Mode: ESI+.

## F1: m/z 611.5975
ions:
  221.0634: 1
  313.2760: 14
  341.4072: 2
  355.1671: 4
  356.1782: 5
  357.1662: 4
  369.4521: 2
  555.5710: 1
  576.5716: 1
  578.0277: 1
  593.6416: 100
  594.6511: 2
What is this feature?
Composition C39H79O4+; not identified further. A better scan would help confirm this. Some main peaks are unassigned, so the spectrum may be mixed. Observed at 4012 s.

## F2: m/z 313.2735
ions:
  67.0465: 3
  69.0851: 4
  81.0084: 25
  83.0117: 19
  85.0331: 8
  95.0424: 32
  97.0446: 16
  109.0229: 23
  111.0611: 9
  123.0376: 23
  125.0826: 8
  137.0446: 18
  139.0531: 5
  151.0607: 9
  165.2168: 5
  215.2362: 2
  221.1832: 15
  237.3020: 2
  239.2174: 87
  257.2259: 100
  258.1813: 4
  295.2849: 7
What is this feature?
Ion formula probably C19H37O3+. Observed at 4013 s.

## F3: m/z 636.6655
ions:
  97.1011: 2
  111.1169: 2
  268.3004: 100  # C18H38N+
  286.3109: 17  # C18H40NO+
  296.3317: 8  # C20H42N+
  314.3427: 1
  340.3582: 2
  368.3895: 30  # C24H50NO+
  618.6561: 58  # C42H84NO+ (H2O lost)
  636.6664: 2  # precursor
Identity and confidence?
Tentatively N-[(2S,3R)-3-hydroxyoctadecan-2-yl]tetracosanamide, CCCCCCCCCCCCCCCCCCCCCCCC(=O)NC(C)C(O)CCCCCCCCCCCCCCC or a related isomer (C42H85NO2, [M+H]+). Observed at 4017 s.
Ranked candidates for C42H85NO2 [M+H]+: N-[(2S,3R)-3-hydroxyoctadecan-2-yl]tetracosanamide, CCCCCCCCCCCCCCCCCCCCCCCC(=O)NC(C)C(O)CCCCCCCCCCCCCCC, p=53% | N-(1-hydroxyoctadecan-2-yl)tetracosanamide, CCCCCCCCCCCCCCCCCCCCCCCC(=O)NC(CO)CCCCCCCCCCCCCCCC, p=5% | none of these, p=42%

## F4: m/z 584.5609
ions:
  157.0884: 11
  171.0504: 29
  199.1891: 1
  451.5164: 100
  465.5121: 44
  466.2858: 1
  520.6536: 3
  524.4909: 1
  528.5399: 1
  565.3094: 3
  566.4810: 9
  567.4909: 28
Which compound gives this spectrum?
Ion formula probably C36H74NO4+. A better scan would help confirm this. Some main peaks are unassigned, so the spectrum may be mixed. Observed at 4019 s.

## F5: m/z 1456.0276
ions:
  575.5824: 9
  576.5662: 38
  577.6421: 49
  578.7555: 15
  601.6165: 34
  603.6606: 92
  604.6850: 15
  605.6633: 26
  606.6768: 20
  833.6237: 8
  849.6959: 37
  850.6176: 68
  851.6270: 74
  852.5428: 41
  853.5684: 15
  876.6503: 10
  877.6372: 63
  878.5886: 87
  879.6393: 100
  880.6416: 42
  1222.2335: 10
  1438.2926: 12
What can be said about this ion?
Ion formula probably C81H149O17P2+. Another ion of the same compound would help confirm this. Some main peaks are unassigned, so the spectrum may be mixed. Observed at 4022 s.

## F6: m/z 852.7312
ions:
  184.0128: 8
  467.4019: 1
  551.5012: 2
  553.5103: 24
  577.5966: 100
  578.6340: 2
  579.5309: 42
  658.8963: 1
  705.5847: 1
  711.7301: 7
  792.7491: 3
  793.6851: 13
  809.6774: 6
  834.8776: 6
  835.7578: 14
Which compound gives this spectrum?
Ion formula probably C51H98NO8+. A better scan would help confirm this. Observed at 4024 s.

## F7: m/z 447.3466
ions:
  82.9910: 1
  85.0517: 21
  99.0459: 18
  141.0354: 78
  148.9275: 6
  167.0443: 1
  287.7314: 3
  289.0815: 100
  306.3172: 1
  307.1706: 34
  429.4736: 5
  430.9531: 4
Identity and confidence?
Ion formula probably C28H47O4+. A better scan would help confirm this. Some main peaks are unassigned, so the spectrum may be mixed. Observed at 4026 s.

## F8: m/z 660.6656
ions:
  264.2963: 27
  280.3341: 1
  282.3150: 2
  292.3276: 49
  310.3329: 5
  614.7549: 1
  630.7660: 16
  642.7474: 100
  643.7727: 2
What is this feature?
Composition C44H86NO2+; not identified further. A better scan would help confirm this. Some main peaks are unassigned, so the spectrum may be mixed. Observed at 4030 s.

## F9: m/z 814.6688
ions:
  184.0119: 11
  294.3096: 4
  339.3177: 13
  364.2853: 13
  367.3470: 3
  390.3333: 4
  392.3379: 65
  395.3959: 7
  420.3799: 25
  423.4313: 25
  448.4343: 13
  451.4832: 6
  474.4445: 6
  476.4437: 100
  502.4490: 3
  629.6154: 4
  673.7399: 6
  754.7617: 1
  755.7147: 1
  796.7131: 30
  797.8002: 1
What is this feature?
Composition C47H93NO7P+; not identified further. A better scan would help confirm this. Observed at 4032 s.

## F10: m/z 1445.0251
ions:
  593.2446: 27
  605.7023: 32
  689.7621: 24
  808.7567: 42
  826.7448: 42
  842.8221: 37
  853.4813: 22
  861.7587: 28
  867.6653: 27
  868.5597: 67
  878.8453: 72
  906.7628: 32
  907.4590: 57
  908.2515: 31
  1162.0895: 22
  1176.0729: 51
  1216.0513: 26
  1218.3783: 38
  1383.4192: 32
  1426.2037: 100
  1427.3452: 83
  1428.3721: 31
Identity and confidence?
Ion formula probably C77H149NNaO17P2+. Another ion of the same compound would help confirm this. Some main peaks are unassigned, so the spectrum may be mixed. Observed at 4035 s.

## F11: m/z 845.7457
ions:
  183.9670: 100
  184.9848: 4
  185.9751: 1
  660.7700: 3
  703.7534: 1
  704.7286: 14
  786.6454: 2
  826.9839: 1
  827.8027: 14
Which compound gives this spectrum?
Ion formula probably C49H102N2O6P+. A better scan would help confirm this. Observed at 4038 s.

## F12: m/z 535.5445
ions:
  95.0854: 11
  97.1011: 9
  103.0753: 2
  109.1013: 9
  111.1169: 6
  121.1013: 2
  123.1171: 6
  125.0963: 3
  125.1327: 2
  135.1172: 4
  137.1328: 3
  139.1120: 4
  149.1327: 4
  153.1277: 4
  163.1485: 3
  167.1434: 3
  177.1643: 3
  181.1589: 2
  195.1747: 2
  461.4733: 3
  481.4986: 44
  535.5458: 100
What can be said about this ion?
Reads as inorganic or metal-containing ion. A better scan would help confirm this. Observed at 4042 s.

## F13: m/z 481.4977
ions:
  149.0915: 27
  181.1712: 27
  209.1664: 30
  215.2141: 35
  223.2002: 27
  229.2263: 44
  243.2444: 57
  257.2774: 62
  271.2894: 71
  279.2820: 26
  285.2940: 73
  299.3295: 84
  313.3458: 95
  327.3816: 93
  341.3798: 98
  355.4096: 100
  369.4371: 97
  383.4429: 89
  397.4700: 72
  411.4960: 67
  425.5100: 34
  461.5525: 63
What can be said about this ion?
Ion formula probably C32H65O2+. A better scan would help confirm this. Some main peaks are unassigned, so the spectrum may be mixed. Observed at 4044 s.

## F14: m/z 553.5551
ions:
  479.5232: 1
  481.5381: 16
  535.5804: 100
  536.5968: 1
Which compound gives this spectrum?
Reads as inorganic or metal-containing ion. Observed at 4045 s.

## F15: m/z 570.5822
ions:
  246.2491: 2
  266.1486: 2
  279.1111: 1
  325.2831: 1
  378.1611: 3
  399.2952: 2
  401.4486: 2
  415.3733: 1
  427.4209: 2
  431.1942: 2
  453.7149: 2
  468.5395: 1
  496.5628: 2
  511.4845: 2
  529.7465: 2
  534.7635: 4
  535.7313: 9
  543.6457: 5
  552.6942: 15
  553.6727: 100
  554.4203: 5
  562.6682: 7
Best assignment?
Ion formula probably C36H76NO3+. A better scan would help confirm this. Some main peaks are unassigned, so the spectrum may be mixed. Observed at 4049 s.

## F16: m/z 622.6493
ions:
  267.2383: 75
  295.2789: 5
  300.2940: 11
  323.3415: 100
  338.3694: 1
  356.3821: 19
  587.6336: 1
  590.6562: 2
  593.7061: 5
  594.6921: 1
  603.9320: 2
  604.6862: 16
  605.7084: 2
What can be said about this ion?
Ion formula probably C41H84NO2+. A better scan would help confirm this. Some main peaks are unassigned, so the spectrum may be mixed. Observed at 4054 s.

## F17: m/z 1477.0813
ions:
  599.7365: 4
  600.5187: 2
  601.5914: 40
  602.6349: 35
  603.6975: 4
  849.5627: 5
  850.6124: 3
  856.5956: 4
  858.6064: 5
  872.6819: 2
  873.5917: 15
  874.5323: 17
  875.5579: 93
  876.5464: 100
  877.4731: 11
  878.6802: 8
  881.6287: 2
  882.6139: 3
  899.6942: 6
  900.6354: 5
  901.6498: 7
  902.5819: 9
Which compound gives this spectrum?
Ion formula probably C81H154NO17P2+. The selected precursor is its M+2 isotope peak. Observed at 4056 s.

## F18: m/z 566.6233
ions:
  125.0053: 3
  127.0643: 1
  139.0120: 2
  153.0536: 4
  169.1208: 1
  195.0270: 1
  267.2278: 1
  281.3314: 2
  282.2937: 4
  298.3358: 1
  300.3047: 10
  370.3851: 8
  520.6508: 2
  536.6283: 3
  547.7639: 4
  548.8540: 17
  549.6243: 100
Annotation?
Ion formula probably C38H80NO+. A better scan would help confirm this. Observed at 4058 s.

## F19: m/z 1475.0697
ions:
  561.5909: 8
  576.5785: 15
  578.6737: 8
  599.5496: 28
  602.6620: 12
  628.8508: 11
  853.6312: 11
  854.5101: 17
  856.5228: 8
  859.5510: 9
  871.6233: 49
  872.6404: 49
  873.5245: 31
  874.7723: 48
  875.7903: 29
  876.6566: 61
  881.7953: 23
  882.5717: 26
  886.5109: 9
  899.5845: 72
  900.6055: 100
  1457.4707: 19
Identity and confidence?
Ion formula probably C81H154NO17P2+. Some main peaks are unassigned, so the spectrum may be mixed. Observed at 4060 s.

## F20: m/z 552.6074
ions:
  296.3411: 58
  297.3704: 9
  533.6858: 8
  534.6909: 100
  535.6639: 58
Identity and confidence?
Reads as inorganic or metal-containing ion. Observed at 4061 s.

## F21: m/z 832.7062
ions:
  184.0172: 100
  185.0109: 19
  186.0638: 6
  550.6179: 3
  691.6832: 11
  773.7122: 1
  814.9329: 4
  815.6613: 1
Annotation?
Ion formula probably C48H97NO7P+. The selected precursor is its M+2 isotope peak. Observed at 4063 s.

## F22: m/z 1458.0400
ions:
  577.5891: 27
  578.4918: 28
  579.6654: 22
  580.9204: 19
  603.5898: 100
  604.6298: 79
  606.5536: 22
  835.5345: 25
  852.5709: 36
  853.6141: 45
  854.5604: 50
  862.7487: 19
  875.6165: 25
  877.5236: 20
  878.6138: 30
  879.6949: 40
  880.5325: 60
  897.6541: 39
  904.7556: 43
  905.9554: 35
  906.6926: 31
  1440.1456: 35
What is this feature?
Ion formula probably C81H151O17P2+. Another ion of the same compound would help confirm this. Some main peaks are unassigned, so the spectrum may be mixed. Observed at 4067 s.

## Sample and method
Organism or sample type: Homo sapiens
Mass spectrometer: LTQ Orbitrap Velos
Preparation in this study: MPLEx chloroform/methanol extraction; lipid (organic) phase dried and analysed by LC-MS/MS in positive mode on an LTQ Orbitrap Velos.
Treatment: mock infection
Material: Calu-3 2B4 cells
Method: lipidomics, positive mode
Time: 18 hours
Project: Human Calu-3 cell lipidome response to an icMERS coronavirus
